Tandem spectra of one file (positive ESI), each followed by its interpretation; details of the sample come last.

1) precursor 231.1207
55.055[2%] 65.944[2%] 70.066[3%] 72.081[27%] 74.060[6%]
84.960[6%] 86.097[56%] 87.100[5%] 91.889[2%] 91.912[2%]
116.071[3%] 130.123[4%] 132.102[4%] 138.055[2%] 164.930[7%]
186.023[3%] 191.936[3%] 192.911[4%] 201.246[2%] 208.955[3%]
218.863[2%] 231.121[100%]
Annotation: By mass alone: 86.097 C5H12N+, 74.060 C3H8NO+, 72.081 C4H10N+, 70.066 C4H8N+. No confident formula. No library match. Retention 1.0 min.

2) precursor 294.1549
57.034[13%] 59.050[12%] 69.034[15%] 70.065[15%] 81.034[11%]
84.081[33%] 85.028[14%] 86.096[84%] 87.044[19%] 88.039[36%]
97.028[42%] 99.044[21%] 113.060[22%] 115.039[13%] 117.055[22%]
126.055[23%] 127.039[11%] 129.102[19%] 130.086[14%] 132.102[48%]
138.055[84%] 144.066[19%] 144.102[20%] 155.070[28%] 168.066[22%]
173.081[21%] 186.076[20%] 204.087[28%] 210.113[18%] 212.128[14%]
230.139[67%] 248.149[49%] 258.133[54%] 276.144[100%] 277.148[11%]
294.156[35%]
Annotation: [M+H]+ of C12H23NO7; a weak lead is CC(C)(C)C(N)C(=O)OCC(=O)C(O)C(O)C(O)CO or something close to it. Confidence 0.56. Retention 0.4 min.
Possible structures for C12H23NO7 [M+H]+ (probability): CC(C)CC(NCC(=O)C(O)C(O)C(O)CO)C(=O)O (0.06); CC(C)CC(N)C(=O)OCC(=O)C(O)C(O)C(O)CO (0.04); CC(C)(C)C(N)C(=O)OCC(=O)C(O)C(O)C(O)CO (0.04); none of these (0.86)
Peak formulas, by exact mass: m/z 57.034 C3H5O+; m/z 59.050 C3H7O+; m/z 69.034 C4H5O+; m/z 70.065 C4H8N+; m/z 81.034 C5H5O+; m/z 84.081 C5H10N+; m/z 85.028 C4H5O2+; m/z 86.096 C5H12N+; m/z 87.044 C4H7O2+; m/z 88.039 C3H6NO2+; m/z 97.028 C5H5O2+ (C7H19NO5 lost); m/z 99.044 C5H7O2+ (C7H17NO5 lost); m/z 113.060 C6H9O2+ (C6H15NO5 lost); m/z 115.039 C5H7O3+ (C7H17NO4 lost); m/z 117.055 C5H9O3+ (C7H15NO4 lost); m/z 126.055 C6H8NO2+ (C6H16O5 lost); m/z 127.039 C6H7O3+ (C6H17NO4 lost); m/z 130.086 C6H12NO2+ (C6H12O5 lost); m/z 132.102 C6H14NO2+ (C6H10O5 lost); m/z 138.055 C7H8NO2+ (C5H16O5 lost); m/z 144.066 C6H10NO3+ (C6H14O4 lost); m/z 144.102 C7H14NO2+ (C5H10O5 lost); m/z 155.070 C8H11O3+ (C4H13NO4 lost); m/z 173.081 C8H13O4+ (C4H11NO3 lost); m/z 204.087 C8H14NO5+ (C4H10O2 lost); m/z 210.113 C11H16NO3+ (CH8O4 lost); m/z 212.128 C11H18NO3+ (CH6O4 lost); m/z 230.139 C11H20NO4+ (CH2O2 + H2O lost); m/z 248.149 C11H22NO5+ (CH2O2 lost); m/z 258.133 C12H20NO5+ (2 H2O lost); m/z 276.144 C12H22NO6+ (H2O lost); m/z 294.156 C12H24NO7+ precursor

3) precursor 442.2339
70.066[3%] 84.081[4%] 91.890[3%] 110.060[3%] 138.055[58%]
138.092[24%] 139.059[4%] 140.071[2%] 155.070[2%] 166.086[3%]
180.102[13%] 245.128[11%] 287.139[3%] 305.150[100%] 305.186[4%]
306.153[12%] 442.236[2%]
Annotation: Best ion formula, uncertain: C24H32N3O5+. Confidence 0.55. Retention 2.0 min.
Peak formulas, by exact mass: m/z 138.055 C7H8NO2+; m/z 138.092 C8H12NO+; m/z 180.102 C10H14NO2+; m/z 245.128 C14H17N2O2+ (C10H15NO3 lost); m/z 305.150 C16H21N2O4+ (C8H11NO lost); m/z 442.236 C24H32N3O5+ precursor

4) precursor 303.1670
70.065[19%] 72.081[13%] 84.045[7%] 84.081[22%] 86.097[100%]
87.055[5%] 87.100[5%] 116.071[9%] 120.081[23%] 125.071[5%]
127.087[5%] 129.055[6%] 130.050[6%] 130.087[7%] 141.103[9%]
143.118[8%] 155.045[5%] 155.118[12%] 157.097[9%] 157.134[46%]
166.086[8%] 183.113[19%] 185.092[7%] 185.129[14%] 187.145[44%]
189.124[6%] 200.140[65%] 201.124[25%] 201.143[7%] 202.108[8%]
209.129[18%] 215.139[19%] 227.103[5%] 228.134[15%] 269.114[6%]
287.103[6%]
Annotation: Ion C12H23N4O5+, likely [M+H]+ of C12H22N4O5; structure open. Confidence 0.74. Retention 0.5 min.
Peak formulas, by exact mass: m/z 70.065 C4H8N+; m/z 72.081 C4H10N+; m/z 84.045 C4H6NO+; m/z 84.081 C5H10N+; m/z 86.097 C5H12N+; m/z 87.055 C3H7N2O+; m/z 116.071 C5H10NO2+ (C7H13N3O3 lost); m/z 120.081 C8H10N+ (C4H13N3O5 lost); m/z 125.071 C6H9N2O+ (C6H14N2O4 lost); m/z 127.087 C6H11N2O+ (C6H12N2O4 lost); m/z 129.055 C6H9O3+ (C6H14N4O2 lost); m/z 130.050 C5H8NO3+ (C7H15N3O2 lost); m/z 130.087 C6H12NO2+ (C6H11N3O3 lost); m/z 141.103 C7H13N2O+ (C5H10N2O4 lost); m/z 143.118 C7H15N2O+ (C5H8N2O4 lost); m/z 155.045 C6H7N2O3+ (C6H16N2O2 lost); m/z 155.118 C8H15N2O+ (C4H8N2O4 lost); m/z 157.097 C7H13N2O2+ (C5H10N2O3 lost); m/z 157.134 C8H17N2O+ (C4H6N2O4 lost); m/z 166.086 C9H12NO2+ (C3H11N3O3 lost); m/z 183.113 C9H15N2O2+ (C3H8N2O3 lost); m/z 185.092 C8H13N2O3+ (C4H10N2O2 lost); m/z 185.129 C9H17N2O2+ (C3H6N2O3 lost); m/z 187.145 C9H19N2O2+ (C3H4N2O3 lost); m/z 189.124 C8H17N2O3+ (C4H6N2O2 lost); m/z 200.140 C9H18N3O2+ (C3H5NO3 lost); m/z 201.124 C9H17N2O3+ (C3H6N2O2 lost); m/z 202.108 C9H16NO4+ (C3H7N3O lost); m/z 209.129 C11H17N2O2+ (CH6N2O3 lost); m/z 215.139 C10H19N2O3+ (C2H4N2O2 lost); m/z 227.103 C10H15N2O4+ (C2H8N2O lost); m/z 228.134 C10H18N3O3+ (C2H5NO2 lost)

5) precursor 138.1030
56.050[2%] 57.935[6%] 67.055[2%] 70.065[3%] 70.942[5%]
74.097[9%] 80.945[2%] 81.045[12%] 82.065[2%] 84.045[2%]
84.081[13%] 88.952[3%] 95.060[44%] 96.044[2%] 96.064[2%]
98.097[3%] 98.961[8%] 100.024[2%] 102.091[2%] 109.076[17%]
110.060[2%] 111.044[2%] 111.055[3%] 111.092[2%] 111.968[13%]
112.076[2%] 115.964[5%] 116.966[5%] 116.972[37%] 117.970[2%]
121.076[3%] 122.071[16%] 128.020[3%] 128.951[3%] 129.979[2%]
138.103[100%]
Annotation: Ion C7H12N3+, likely [M+H]+ of C7H11N3; structure open. Confidence 0.79. Retention 0.2 min.
Peak formulas, by exact mass: m/z 56.050 C3H6N+ (C4H6N2 lost); m/z 67.055 C5H7+ (C2H5N3 lost); m/z 70.065 C4H8N+ (C3H4N2 lost); m/z 81.045 C4H5N2+ (C3H7N lost); m/z 84.081 C5H10N+ (C2H2N2 lost); m/z 95.060 C5H7N2+ (C2H5N lost); m/z 98.097 C6H12N+ (CN2 lost); m/z 109.076 C6H9N2+ (CH3N lost); m/z 111.092 C6H11N2+ (HCN lost); m/z 121.076 C7H9N2+ (NH3 lost); m/z 122.071 C6H8N3+ (CH4 lost); m/z 138.103 C7H12N3+ precursor

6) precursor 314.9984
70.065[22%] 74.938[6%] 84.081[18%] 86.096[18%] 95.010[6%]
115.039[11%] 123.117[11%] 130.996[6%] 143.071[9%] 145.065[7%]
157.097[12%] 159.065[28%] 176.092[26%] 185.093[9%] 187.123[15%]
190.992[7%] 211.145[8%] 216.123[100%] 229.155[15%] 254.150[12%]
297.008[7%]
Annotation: By mass alone: 86.096 C5H12N+, 84.081 C5H10N+, 70.065 C4H8N+. No confident formula. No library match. Retention 1.5 min.

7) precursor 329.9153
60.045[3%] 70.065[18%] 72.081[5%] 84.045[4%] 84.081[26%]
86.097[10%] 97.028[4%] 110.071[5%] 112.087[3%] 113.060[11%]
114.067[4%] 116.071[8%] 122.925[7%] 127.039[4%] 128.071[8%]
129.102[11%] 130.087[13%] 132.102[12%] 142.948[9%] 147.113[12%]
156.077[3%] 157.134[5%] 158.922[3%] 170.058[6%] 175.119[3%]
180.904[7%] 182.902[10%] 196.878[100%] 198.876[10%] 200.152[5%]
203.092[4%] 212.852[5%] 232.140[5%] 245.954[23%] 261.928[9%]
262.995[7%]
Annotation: By mass alone: 129.102 C6H13N2O+, 128.071 C6H10NO2+, 116.071 C5H10NO2+, 113.060 C6H9O2+, 86.097 C5H12N+, 84.081 C5H10N+, 72.081 C4H10N+, 70.065 C4H8N+. No confident formula. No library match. Retention 0.3 min.

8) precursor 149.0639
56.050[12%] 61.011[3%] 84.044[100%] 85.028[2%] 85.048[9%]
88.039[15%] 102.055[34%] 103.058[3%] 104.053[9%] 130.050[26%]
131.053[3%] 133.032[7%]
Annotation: Best structure, with high confidence: glutamic acid, NC(CCC(=O)O)C(=O)O (C5H9NO4, [M+H]+). Class: Carboxylic acids and derivatives. What was isolated is the M+1 isotope of that ion. Confidence 0.92. Retention 0.3 min.

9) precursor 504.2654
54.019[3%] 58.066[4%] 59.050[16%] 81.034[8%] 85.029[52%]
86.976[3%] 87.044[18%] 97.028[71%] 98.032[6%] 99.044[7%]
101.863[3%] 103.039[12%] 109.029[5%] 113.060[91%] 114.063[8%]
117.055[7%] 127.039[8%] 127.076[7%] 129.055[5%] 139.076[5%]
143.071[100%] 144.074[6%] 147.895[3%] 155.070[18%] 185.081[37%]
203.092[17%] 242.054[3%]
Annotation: Ion C20H42NO13+, likely [M+NH4]+ of C20H38O13; structure open. Confidence 0.81. Retention 1.8 min.
Peak formulas, by exact mass: m/z 59.050 C3H7O+; m/z 81.034 C5H5O+; m/z 85.029 C4H5O2+; m/z 87.044 C4H7O2+; m/z 97.028 C5H5O2+; m/z 99.044 C5H7O2+; m/z 103.039 C4H7O3+; m/z 109.029 C6H5O2+; m/z 113.060 C6H9O2+; m/z 117.055 C5H9O3+; m/z 127.039 C6H7O3+; m/z 127.076 C7H11O2+; m/z 129.055 C6H9O3+; m/z 139.076 C8H11O2+; m/z 143.071 C7H11O3+; m/z 155.070 C8H11O3+; m/z 185.081 C9H13O4+; m/z 203.092 C9H15O5+

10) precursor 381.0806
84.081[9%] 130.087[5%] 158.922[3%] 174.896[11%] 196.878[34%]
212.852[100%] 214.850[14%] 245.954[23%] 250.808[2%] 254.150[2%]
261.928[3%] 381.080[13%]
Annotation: Reads as inorganic or metal-containing ion. Confidence 0.80. Retention 0.2 min.

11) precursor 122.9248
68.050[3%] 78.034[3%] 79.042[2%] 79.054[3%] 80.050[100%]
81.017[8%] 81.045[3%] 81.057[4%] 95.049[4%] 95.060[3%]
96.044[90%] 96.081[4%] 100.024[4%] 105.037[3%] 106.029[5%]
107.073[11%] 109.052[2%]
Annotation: No confident formula. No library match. Retention 0.3 min.

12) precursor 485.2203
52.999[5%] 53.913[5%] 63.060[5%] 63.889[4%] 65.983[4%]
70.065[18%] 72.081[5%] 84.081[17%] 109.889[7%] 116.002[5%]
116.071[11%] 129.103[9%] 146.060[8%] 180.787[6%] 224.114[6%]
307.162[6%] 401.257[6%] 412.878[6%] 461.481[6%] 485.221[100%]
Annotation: By mass alone: 129.103 C6H13N2O+, 116.071 C5H10NO2+, 84.081 C5H10N+, 72.081 C4H10N+, 70.065 C4H8N+. No confident formula. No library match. Retention 0.5 min.

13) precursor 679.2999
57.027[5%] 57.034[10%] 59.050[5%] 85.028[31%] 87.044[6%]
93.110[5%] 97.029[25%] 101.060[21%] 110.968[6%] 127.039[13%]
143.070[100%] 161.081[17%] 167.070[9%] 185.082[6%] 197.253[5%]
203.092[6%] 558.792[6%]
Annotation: By mass alone: 167.070 C9H11O3+, 161.081 C7H13O4+, 143.070 C7H11O3+, 127.039 C6H7O3+, 101.060 C5H9O2+, 97.029 C5H5O2+, 87.044 C4H7O2+, 85.028 C4H5O2+, 59.050 C3H7O+, 57.034 C3H5O+. Formula candidates: C25H52NaO19+ (81% of fragment height). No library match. Retention 1.9 min.

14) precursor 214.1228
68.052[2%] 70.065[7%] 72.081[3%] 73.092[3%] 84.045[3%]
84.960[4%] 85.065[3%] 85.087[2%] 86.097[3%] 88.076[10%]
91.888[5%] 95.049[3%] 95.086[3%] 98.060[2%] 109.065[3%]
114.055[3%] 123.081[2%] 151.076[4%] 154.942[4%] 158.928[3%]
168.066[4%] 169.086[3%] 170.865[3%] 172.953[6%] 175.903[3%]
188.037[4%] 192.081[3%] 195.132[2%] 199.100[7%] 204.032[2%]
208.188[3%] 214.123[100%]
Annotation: Composition C14H16NO+; not identified further. Retention 1.1 min.

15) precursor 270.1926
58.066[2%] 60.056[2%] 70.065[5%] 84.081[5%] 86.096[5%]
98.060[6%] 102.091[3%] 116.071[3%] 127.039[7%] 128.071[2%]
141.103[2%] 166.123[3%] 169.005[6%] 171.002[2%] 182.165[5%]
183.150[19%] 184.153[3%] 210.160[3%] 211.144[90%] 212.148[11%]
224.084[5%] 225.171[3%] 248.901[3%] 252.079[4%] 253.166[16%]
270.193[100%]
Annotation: [M+H]+ of C12H23N5O2; a weak lead is cyclo(L-Leu-Arg), CC(C)CC1NC(=O)C(CCCNC(=N)N)NC1=O or something close to it. Class: Carboxylic acids and derivatives. Confidence 0.51. Retention 0.7 min.
Possible structures for C12H23N5O2 [M+H]+ (probability): cyclo(L-Leu-Arg), CC(C)CC1NC(=O)C(CCCNC(=N)N)NC1=O (0.36); CCC(C)C1NC(=O)C(CCCNC(=N)N)NC1=O (in silico) (0.08); none of these (0.56)
Peak formulas, by exact mass: m/z 70.065 C4H8N+; m/z 84.081 C5H10N+ (C7H14N4O2 lost); m/z 86.096 C5H12N+ (C7H12N4O2 lost); m/z 98.060 C5H8NO+ (C7H16N4O lost); m/z 182.165 C10H20N3+ (C2H4N2O2 lost); m/z 183.150 C10H19N2O+ (C2H5N3O lost); m/z 211.144 C11H19N2O2+ (CH5N3 lost); m/z 253.166 C12H21N4O2+ (NH3 lost); m/z 270.193 C12H24N5O2+ precursor
